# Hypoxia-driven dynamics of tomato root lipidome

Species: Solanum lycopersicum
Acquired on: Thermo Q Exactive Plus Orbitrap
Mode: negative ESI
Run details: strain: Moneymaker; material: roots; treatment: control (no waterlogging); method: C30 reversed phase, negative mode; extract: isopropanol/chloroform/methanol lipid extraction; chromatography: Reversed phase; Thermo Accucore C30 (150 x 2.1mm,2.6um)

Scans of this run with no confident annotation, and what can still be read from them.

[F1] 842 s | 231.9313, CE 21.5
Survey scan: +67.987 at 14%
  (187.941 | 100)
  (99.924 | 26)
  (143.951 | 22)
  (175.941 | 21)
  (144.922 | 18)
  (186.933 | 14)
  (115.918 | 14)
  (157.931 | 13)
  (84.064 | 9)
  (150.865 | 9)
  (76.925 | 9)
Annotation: Reads as inorganic or metal-containing ion.

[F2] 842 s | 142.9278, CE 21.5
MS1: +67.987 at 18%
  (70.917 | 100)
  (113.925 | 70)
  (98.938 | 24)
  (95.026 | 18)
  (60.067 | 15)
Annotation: Reads as inorganic or metal-containing ion. This scan alone may not settle the call.

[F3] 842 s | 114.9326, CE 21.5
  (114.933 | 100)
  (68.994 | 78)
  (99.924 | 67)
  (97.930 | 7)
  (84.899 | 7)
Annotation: Reads as inorganic or metal-containing ion. This scan alone may not settle the call. The spectrum may be mixed.

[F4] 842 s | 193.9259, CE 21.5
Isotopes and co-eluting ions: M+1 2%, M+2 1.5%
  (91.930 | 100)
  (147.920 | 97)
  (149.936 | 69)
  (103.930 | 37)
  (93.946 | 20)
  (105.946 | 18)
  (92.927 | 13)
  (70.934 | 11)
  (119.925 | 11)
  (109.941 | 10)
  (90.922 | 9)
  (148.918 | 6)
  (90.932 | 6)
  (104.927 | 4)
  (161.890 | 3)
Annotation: Reads as inorganic or metal-containing ion.

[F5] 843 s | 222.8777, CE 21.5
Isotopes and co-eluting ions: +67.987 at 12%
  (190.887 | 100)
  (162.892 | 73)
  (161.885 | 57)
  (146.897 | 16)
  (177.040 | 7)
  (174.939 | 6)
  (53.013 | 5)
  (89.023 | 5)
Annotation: Reads as inorganic or metal-containing ion.

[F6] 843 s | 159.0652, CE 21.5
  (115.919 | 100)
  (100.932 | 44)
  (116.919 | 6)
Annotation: Reads as inorganic or metal-containing ion. The spectrum may be mixed.

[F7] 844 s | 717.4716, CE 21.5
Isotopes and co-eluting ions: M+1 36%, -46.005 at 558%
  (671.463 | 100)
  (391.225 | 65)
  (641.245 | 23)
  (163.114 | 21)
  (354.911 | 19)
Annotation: The ion is C38H70O10P-.

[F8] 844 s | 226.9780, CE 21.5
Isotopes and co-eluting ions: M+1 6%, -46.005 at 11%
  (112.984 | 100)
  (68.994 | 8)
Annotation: Reads as inorganic or metal-containing ion.

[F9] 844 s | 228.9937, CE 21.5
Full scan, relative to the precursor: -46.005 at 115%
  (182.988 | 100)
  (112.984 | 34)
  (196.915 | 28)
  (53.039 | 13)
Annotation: Mass differences fit CH2O2 to 182.988. Ion formula probably C4H3F6O4-. This ion alone may not settle the call.

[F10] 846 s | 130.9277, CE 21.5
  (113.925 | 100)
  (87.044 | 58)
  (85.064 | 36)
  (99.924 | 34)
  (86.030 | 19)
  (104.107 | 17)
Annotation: Reads as inorganic or metal-containing ion. The spectrum may be mixed.

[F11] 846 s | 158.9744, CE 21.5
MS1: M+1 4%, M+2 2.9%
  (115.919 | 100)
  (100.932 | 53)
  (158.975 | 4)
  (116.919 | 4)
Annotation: Reads as inorganic or metal-containing ion.

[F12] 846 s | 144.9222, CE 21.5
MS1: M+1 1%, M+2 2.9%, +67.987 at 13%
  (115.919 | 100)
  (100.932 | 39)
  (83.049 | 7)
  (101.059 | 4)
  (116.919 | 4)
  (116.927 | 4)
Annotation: Reads as inorganic or metal-containing ion.

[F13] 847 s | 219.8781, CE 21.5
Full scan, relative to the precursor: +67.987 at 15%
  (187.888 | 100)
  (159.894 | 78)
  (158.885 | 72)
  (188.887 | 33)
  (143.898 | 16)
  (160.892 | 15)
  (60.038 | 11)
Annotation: Reads as inorganic or metal-containing ion.

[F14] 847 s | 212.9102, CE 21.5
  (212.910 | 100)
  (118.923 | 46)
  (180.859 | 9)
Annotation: Reads as inorganic or metal-containing ion.

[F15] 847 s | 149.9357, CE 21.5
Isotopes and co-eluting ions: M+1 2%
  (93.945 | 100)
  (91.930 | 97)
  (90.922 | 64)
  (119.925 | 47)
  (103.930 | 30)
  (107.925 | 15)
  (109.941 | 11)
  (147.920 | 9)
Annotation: Reads as inorganic or metal-containing ion.

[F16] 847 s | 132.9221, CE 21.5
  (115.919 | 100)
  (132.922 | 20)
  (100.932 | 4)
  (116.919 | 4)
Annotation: Reads as inorganic or metal-containing ion. This scan alone may not settle the call.

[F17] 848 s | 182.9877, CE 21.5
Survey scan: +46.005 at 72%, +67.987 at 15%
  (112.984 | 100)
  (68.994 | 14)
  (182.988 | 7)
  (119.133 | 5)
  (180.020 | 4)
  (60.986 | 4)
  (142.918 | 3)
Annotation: Reads as inorganic or metal-containing ion.

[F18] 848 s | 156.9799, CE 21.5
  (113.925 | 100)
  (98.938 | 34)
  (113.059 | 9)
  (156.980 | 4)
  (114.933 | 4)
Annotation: Reads as inorganic or metal-containing ion.

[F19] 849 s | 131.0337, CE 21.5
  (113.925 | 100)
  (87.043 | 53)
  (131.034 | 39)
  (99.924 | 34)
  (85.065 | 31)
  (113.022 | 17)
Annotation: Mass differences fit CO2 to 87.043. No formula scored well. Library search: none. The spectrum may be mixed.

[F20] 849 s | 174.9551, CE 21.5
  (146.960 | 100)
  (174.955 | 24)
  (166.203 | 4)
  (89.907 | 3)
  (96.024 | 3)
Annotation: Reads as inorganic or metal-containing ion.

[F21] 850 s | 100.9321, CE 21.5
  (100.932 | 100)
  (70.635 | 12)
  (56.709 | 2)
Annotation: Reads as inorganic or metal-containing ion. This scan alone may not settle the call.

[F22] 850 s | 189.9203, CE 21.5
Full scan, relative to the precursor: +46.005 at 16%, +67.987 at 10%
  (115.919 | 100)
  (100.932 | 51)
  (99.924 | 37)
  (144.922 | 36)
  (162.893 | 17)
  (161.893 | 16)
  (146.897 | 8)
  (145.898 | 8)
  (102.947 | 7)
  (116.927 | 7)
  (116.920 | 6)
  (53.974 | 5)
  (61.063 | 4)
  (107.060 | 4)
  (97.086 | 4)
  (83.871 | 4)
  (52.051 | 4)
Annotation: Reads as inorganic or metal-containing ion.

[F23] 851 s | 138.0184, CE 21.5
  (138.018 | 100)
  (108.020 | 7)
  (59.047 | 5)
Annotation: Reads as inorganic or metal-containing ion. This scan alone may not settle the call.

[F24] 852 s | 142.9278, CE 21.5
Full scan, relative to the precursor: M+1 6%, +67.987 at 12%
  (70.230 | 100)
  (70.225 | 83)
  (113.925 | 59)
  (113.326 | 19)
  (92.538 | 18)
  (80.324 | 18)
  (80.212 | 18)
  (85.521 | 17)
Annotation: Reads as inorganic or metal-containing ion. This scan alone may not settle the call.

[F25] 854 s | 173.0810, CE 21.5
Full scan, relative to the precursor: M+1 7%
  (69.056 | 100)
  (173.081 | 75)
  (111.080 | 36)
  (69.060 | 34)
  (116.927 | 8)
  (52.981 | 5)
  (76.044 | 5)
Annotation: Reads as inorganic or metal-containing ion. This scan alone may not settle the call.
